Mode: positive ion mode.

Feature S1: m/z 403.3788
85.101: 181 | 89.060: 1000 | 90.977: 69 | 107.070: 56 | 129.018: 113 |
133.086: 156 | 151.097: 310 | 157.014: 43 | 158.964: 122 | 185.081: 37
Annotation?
[M+H]+ of C24H50O4; a weak lead is 2-[2-(2-octadecoxyethoxy)ethoxy]ethanol, CCCCCCCCCCCCCCCCCCOCCOCCOCCO or something close to it. Likely class: Organooxygen compounds. RT = 761 s.
Peak assignments: 151.097: C6H15O4+; 107.070: C4H11O3+; 85.101: C6H13+
Possible structures for C24H50O4 [M+H]+ (probability): 2-[2-(2-octadecoxyethoxy)ethoxy]ethanol, CCCCCCCCCCCCCCCCCCOCCOCCOCCO (57%); CC(C)CCCCCCCCCCCCCCCOCCOCCOCCO (in silico) (4%); other (39%)

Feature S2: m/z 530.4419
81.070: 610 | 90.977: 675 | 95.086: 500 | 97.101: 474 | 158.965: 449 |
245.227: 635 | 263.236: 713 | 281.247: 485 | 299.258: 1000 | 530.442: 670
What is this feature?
Likely formula C30H56O6 ([M+NH4]+, ion C30H60NO6+). RT = 765 s.
Peak assignments: 530.442: C30H60NO6+ precursor; 299.258: C18H35O3+; 281.247: C18H33O2+; 263.236: C18H31O+; 245.227: C18H29+; 97.101: C7H13+; 95.086: C7H11+; 81.070: C6H9+

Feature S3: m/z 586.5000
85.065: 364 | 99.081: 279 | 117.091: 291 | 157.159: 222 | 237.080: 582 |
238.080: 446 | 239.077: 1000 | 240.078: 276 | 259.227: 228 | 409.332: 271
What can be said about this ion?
By mass alone: 157.159 C10H21O+, 117.091 C6H13O2+, 99.081 C6H11O+, 85.065 C5H9O+. No confident formula. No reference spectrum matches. RT = 777 s

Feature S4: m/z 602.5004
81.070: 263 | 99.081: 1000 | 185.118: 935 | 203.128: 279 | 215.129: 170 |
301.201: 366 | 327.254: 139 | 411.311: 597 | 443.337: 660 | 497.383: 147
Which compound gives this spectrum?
Tentative composition C34H68NO7+. RT = 781 s.
Peak assignments: 443.337: C25H47O6+ loss of C9H21NO; 327.254: C19H35O4+; 301.201: C16H29O5+; 215.129: C11H19O4+; 203.128: C10H19O4+; 185.118: C10H17O3+; 99.081: C6H11O+; 81.070: C6H9+

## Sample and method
Source given for the study: environmental samples
Acquired on: Q Exactive
Setting: coral reef, Moorea
Material: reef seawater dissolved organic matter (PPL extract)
Extract: solid-phase extraction (PPL)
Study: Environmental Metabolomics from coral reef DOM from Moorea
